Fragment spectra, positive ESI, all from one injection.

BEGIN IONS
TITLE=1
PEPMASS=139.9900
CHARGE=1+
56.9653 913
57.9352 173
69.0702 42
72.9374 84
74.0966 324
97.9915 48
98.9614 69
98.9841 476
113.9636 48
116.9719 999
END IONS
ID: Likely inorganic or metal-containing ion. Retention 384 s.

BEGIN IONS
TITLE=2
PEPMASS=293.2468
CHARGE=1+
67.0546 640 C5H7+
69.0702 133 C5H9+
79.0544 150 C6H7+
81.0700 959 C6H9+
93.0699 189 C7H9+
95.0855 999 C7H11+ (loss of C12H22O2)
107.0855 236 C8H11+ (loss of C11H22O2)
109.1012 584 C8H13+ (loss of C11H20O2)
121.1012 203 C9H13+ (loss of C10H20O2)
123.1168 298 C9H15+ (loss of C10H18O2)
135.1168 161 C10H15+ (loss of C9H18O2)
137.1325 132 C10H17+ (loss of C9H16O2)
149.0962 202 C10H13O+ (loss of C9H20O)
151.1119 153 C10H15O+ (loss of C9H18O)
243.2105 137 C18H27+ (loss of CH6O2)
261.2210 145 C18H29O+ (loss of CH4O)
275.2004 209
293.2473 251 C19H33O2+ (precursor)
END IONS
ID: A weak lead: FA 18:3 methyl ester, C19H32O2, [M+H]+. Retention 376 s.

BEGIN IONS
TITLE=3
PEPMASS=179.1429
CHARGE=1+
56.9653 623
67.0545 148 C5H7+ (loss of C7H12O)
81.0701 546 C6H9+ (loss of C6H10O)
91.0541 79 C7H7+ (loss of C5H12O)
93.0699 100 C7H9+ (loss of C5H10O)
95.0855 417 C7H11+ (loss of C5H8O)
97.0649 82 C6H9O+ (loss of C6H10)
97.9914 242
105.0698 138 C8H9+ (loss of C4H10O)
113.9637 86
116.0019 198
119.0856 208 C9H11+ (loss of C3H8O)
121.1010 100 C9H13+ (loss of C3H6O)
133.1013 185 C10H13+ (loss of C2H6O)
135.1169 130 C10H15+ (loss of C2H4O)
155.9746 111
161.1326 617 C12H17+ (loss of H2O)
179.1431 999 C12H19O+ (precursor)
END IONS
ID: Composition C12H19O+; not identified further. Retention 375 s.
Chance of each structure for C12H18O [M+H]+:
2-cyclohexylidenecyclohexan-1-one, O=C1CCCCC1=C1CCCCC1 0.22
dodeca-2,4,6-trienal, CCCCCC=CC=CC=CC=O 0.05
not listed 0.73

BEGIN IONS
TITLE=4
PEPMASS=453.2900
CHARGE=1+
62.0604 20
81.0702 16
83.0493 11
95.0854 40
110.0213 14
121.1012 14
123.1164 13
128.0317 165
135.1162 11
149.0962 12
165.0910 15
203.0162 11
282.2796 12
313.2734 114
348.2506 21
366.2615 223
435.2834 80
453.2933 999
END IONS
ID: Fragments with one fitting formula: 149.0962 C10H13O+, 123.1164 C9H15+, 121.1012 C9H13+, 95.0854 C7H11+, 81.0702 C6H9+, 62.0604 C2H8NO+. No confident formula. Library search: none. Retention 377 s.

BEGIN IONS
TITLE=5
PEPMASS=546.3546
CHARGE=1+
60.0813 66 C3H10N+
86.0965 280 C5H12N+
104.1070 987 C5H14NO+
124.9997 88 C2H6O4P+
146.9814 71
184.0734 999 C5H15NO4P+
546.3529 68 C28H53NO7P+ (precursor)
END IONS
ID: A weak lead: LPC 20:3, C28H52NO7P, [M+H]+. Retention 376 s.

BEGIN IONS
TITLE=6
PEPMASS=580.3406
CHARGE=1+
67.0546 97 C5H7+
69.0701 140 C5H9+
76.0218 737 C2H6NS+
81.0700 647 C6H9+
93.0699 131 C7H9+
95.0856 344 C7H11+
104.1070 277 C5H14NO+
107.0854 117 C8H11+
109.1010 157 C8H13+
116.0165 157 C4H6NOS+
121.1011 198 C9H13+
123.1167 97 C9H15+
144.0114 207 C5H6NO2S+
162.0220 816 C5H8NO3S+
179.0483 999
195.0028 122
233.0593 237
308.0901 233 C10H18N3O6S+
END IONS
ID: Tentative composition C30H50N3O6S+. Retention 368 s.

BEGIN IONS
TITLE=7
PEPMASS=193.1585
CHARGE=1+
58.0656 148
67.0546 143 C5H7+ (loss of C8H14O)
81.0700 280 C6H9+ (loss of C7H12O)
91.0543 92 C7H7+ (loss of C6H14O)
93.0699 251 C7H9+ (loss of C6H12O)
95.0855 415 C7H11+ (loss of C6H10O)
105.0698 153 C8H9+ (loss of C5H12O)
107.0856 160 C8H11+ (loss of C5H10O)
109.1012 213 C8H13+ (loss of C5H8O)
119.0855 289 C9H11+ (loss of C4H10O)
121.1013 116 C9H13+ (loss of C4H8O)
133.1011 341 C10H13+ (loss of C3H8O)
135.0440 510
135.1168 161 C10H15+ (loss of C3H6O)
147.1168 193 C11H15+ (loss of C2H6O)
149.1324 188 C11H17+ (loss of C2H4O)
175.1481 834 C13H19+ (loss of H2O)
193.1587 999 C13H21O+ (precursor)
END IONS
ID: Ion C13H21O+, likely [M+H]+ of C13H20O; structure open. Retention 388 s.

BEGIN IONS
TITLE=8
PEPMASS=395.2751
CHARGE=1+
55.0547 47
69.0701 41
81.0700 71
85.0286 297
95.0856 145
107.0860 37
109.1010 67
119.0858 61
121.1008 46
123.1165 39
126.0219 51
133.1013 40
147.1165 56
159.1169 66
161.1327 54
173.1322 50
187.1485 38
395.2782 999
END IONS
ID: Fragments with one fitting formula: 173.1322 C13H17+, 161.1327 C12H17+, 159.1169 C12H15+, 147.1165 C11H15+, 133.1013 C10H13+, 123.1165 C9H15+, 121.1008 C9H13+, 119.0858 C9H11+, 109.1010 C8H13+, 107.0860 C8H11+, 95.0856 C7H11+, 85.0286 C4H5O2+, 81.0700 C6H9+, 69.0701 C5H9+, 55.0547 C4H7+. Tentative formulas, best first: C18H39N2O7+, score 0.36. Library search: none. Retention 366 s.

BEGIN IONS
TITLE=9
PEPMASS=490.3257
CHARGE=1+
86.0965 254 C5H12N+
104.1070 999 C5H14NO+
146.9812 51 C2H5NaO4P+
431.2531 682 C20H41NaO6P+ (loss of C3H9N)
432.2605 46
490.3249 135 C23H50NNaO6P+ (precursor)
END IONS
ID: Likely the lipid LPC O-15:0 (C23H50NO6P, [M+Na]+). Retention 366 s.

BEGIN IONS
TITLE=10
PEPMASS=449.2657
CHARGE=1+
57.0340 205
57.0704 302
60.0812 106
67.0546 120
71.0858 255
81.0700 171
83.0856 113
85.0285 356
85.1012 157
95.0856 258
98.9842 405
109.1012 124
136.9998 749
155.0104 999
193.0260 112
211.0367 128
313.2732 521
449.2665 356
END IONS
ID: Fragments with one fitting formula: 109.1012 C8H13+, 95.0856 C7H11+, 85.1012 C6H13+, 85.0285 C4H5O2+, 83.0856 C6H11+, 81.0700 C6H9+, 71.0858 C5H11+, 67.0546 C5H7+, 60.0812 C3H10N+, 57.0704 C4H9+, 57.0340 C3H5O+. Commonly read as 85.0285 (the acylcarnitine marker), though other structures fit. No confident formula. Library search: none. Retention 385 s.

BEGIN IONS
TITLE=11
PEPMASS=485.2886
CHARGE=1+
57.0704 152 C4H9+
71.0858 155 C5H11+
83.0855 74 C6H11+
85.1014 105 C6H13+
95.0854 98 C7H11+
98.9840 87 H4O4P+
104.1069 228
109.1012 42 C8H13+
155.0101 225 C3H8O5P+
313.2733 999 C19H37O3+ (loss of C3H9O6P)
314.2752 92
END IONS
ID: A weak lead: LPG 16:0, C22H45O9P, [M+H]+. Retention 387 s.

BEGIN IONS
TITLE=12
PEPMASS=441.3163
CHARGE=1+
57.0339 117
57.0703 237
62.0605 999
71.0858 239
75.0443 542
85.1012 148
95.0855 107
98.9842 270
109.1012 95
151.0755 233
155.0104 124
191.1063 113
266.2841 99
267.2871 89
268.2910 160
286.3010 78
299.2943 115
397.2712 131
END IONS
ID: Fragments with one fitting formula: 109.1012 C8H13+, 95.0855 C7H11+, 85.1012 C6H13+, 75.0443 C3H7O2+, 71.0858 C5H11+, 62.0605 C2H8NO+, 57.0703 C4H9+, 57.0339 C3H5O+. No confident formula. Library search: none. Retention 380 s.

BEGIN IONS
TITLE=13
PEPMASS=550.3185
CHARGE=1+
83.0858 57 C6H11+
95.0854 170 C7H11+
98.9840 53
109.1011 83 C8H13+
121.1008 62 C9H13+
126.0220 360 C2H8NO3S+
135.1171 67 C10H15+
149.1310 63
151.0754 999 C9H11O2+
177.0908 68 C11H13O2+
180.2160 52
191.1067 867 C12H15O2+
205.1223 438 C13H17O2+
213.9565 113
271.9846 102
425.3031 72
544.9983 56
547.1956 59
END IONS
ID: Ion C30H48NO6S+, likely [M+H]+ of C30H47NO6S; structure open. Retention 371 s.

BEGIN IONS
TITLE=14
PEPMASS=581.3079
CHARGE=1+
67.0545 93 C5H7+
69.0702 99 C5H9+
81.0700 149 C6H9+
83.0856 132 C6H11+
86.0965 85
95.0856 156 C7H11+
97.1011 90 C7H13+
98.9843 279 H4O4P+
104.1070 999
105.1104 78
109.1012 97 C8H13+
121.1012 102 C9H13+
135.1168 80 C10H15+
155.0104 821 C3H8O5P+
198.9683 107
247.0957 73 C14H15O4+
265.2525 94 C18H33O+
339.2895 496 C21H39O3+
END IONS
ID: Composition C27H50O11P+; not identified further. Retention 374 s.

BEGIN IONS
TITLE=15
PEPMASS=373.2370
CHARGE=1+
95.0854 280 C7H11+
97.0648 276 C6H9O+
107.0856 149 C8H11+
109.0648 232 C7H9O+
119.0854 150 C9H11+
133.1011 153 C10H13+
137.0597 147 C8H9O2+
145.1013 440 C11H13+
147.1168 156 C11H15+
149.0968 183 C10H13O+
151.0754 999 C9H11O2+
177.0913 193 C11H13O2+ (loss of C12H20O2)
189.0906 289 C12H13O2+ (loss of C11H20O2)
191.1066 692 C12H15O2+ (loss of C11H18O2)
309.2570 351
337.2504 201
355.2649 340
373.2341 145 C23H33O4+ (precursor)
END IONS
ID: [M+H]+ of C23H32O4; a weak lead is 9'-carboxy-gamma-tocotrienol, CC(=CCCC1(C)CCc2cc(O)c(C)c(C)c2O1)CCC=C(C)C(=O)O or something close to it. Retention 384 s.
Chance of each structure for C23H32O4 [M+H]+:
9'-carboxy-gamma-tocotrienol, CC(=CCCC1(C)CCc2cc(O)c(C)c(C)c2O1)CCC=C(C)C(=O)O 0.43
COc1cc(C)c2c(c1)CCC(C)(CCC=C(C)CC=CC(C)C(=O)O)O2 0.12
COc1cc(C)c2c(c1)CCC(C)(CC(=O)C=C(C)CCC=C(C)CO)O2 0.05
not listed 0.40

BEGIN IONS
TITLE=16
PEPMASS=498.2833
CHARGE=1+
57.0704 53 C4H9+
71.0858 43 C5H11+
86.0965 148 C5H12N+
88.0394 173 C3H6NO2+
106.0499 81 C3H8NO3+
124.9999 70 C2H6O4P+
155.0104 92 C3H8O5P+
184.0734 999 C5H15NO4P+
185.0770 299
186.0779 71
313.2733 246 C19H37O3+ (loss of C3H8NO6P)
END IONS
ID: A weak lead: LPS 16:0, C22H44NO9P, [M+H]+. Retention 367 s.

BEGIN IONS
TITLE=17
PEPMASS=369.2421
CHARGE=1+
69.0702 39 C5H9+
81.0700 68 C6H9+
95.0856 68 C7H11+
97.0648 70 C6H9O+
107.0855 52 C8H11+
109.1010 41 C8H13+
133.1006 39 C10H13+
157.1010 42 C12H13+
159.0764 127
169.1005 44 C13H13+
173.0959 43 C12H13O+ (loss of C12H20O2)
181.1011 38 C14H13+ (loss of C10H20O3)
183.1169 43 C14H15+ (loss of C10H18O3)
195.1164 85 C15H15+ (loss of C9H18O3)
197.1319 48 C15H17+ (loss of C9H16O3)
214.1342 41 C15H18O+•
268.1815 65 C19H24O+•
369.2419 999 C24H33O3+ (precursor)
END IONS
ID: Composition C24H33O3+; not identified further. Retention 365 s.

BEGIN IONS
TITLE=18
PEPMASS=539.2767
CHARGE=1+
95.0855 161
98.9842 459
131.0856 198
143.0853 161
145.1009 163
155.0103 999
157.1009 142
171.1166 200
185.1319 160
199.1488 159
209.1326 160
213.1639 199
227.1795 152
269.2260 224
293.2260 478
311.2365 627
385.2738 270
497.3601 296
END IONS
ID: Fragments with one fitting formula: 171.1166 C13H15+, 157.1009 C12H13+, 145.1009 C11H13+, 143.0853 C11H11+, 131.0856 C10H11+, 95.0855 C7H11+. Tentative formulas, best first: C28H44O8P+, score 0.20. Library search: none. Retention 372 s.

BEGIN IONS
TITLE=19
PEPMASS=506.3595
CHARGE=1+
60.0812 48 C3H10N+
86.0965 127 C5H12N+
104.1069 999 C5H14NO+
124.9998 67 C2H6O4P+
184.0733 156 C5H15NO4P+
506.3614 91 C26H53NO6P+ (precursor)
END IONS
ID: Likely the lipid LPC O-18:2 (C26H52NO6P, [M+H]+). Retention 370 s.

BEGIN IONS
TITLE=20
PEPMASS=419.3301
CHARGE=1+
81.0700 282 C6H9+
95.0854 469 C7H11+
107.0856 233 C8H11+
109.1013 314 C8H13+
119.0853 291 C9H11+
121.1012 262 C9H13+
133.1005 342 C10H13+
145.1011 280 C11H13+
147.1172 257 C11H15+
159.1169 381 C12H15+
173.1328 209 C13H17+
175.1480 197 C13H19+
187.1491 190 C14H19+
189.1636 186 C14H21+
199.1480 272 C15H19+
201.1633 279 C15H21+
213.1633 185 C16H21+
419.3310 999 C30H43O+ (precursor)
END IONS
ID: Tentative composition C30H43O+. Retention 366 s.

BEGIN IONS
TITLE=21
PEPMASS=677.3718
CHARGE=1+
111.0371 49
162.8945 54
199.0229 54 C8H7O6+
270.2414 58
277.0893 245 C9H18NaO8+
345.3465 49
347.7957 61
515.3174 404 C25H48NaO9+ (loss of C6H10O5)
610.9169 61
618.7531 58
677.3719 999 C31H58NaO14+ (precursor)
END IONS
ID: Tentative composition C31H58NaO14+. Retention 367 s.

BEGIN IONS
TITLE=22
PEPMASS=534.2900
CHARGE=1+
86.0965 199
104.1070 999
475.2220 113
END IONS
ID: Fragments with one fitting formula: 104.1070 C5H14NO+, 86.0965 C5H12N+. Commonly read as 104.1070 (choline), 86.0965 (leucine or isoleucine immonium), though other structures fit. Tentative formulas, best first: C25H44NO11+, score 0.72. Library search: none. Retention 375 s.

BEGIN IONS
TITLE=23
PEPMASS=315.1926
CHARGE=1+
57.0339 31 C3H5O+
57.0703 101 C4H9+
58.0736 32
67.0545 13 C5H7+
69.0701 25 C5H9+
71.0858 66 C5H11+
72.0891 26
81.0699 35 C6H9+
82.0729 11
83.0855 27 C6H11+
85.1011 42 C6H13+
86.1045 9
95.0855 46 C7H11+
96.0889 11
97.1010 16 C7H13+
109.1010 15 C8H13+
296.2930 9
315.1928 999 C18H28NaO3+ (precursor)
END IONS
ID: Ion C18H28NaO3+, likely [M+Na]+ of C18H28O3; structure open. Retention 371 s.
Chance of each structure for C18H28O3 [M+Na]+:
FA 18:4+1O, CCC=CCC1C(=O)C=CC1CCCCCCCC(=O)O 0.17
not listed 0.83

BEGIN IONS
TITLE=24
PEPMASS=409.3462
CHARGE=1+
81.0700 654 C6H9+
84.0445 350
95.0855 734 C7H11+
107.0858 456 C8H11+
109.1011 571 C8H13+
119.0856 368 C9H11+
121.1013 374 C9H13+
129.0658 409
130.0500 999
133.1008 424 C10H13+
135.1170 339 C10H15+
145.1012 293 C11H13+
147.0765 332
161.1324 279 C12H17+
173.1322 288 C13H17+
175.1487 395 C13H19+
201.1637 370 C15H21+
409.3481 903 C29H45O+ (precursor)
END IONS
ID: Composition C29H45O+; not identified further. Retention 386 s.

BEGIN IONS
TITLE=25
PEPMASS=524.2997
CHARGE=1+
86.0965 135 C5H12N+
88.0393 101 C3H6NO2+
106.0499 55 C3H8NO3+
124.9998 61 C2H6O4P+
155.0104 60 C3H8O5P+
184.0733 999 C5H15NO4P+
185.0770 269
186.0777 55
339.2892 134 C21H39O3+ (loss of C3H8NO6P)
END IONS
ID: A weak lead: PC 16:1;O, C24H46NO9P, [M+H]+. Retention 377 s.

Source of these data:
Organism or sample type: Homo sapiens
MS platform: Q Exactive
Study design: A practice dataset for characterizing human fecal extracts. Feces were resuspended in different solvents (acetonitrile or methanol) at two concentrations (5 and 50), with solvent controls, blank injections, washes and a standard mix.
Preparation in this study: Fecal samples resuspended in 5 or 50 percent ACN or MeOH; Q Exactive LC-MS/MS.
Material: feces
Extract: 50% acetonitrile
Project: Fecal characterization test dataset
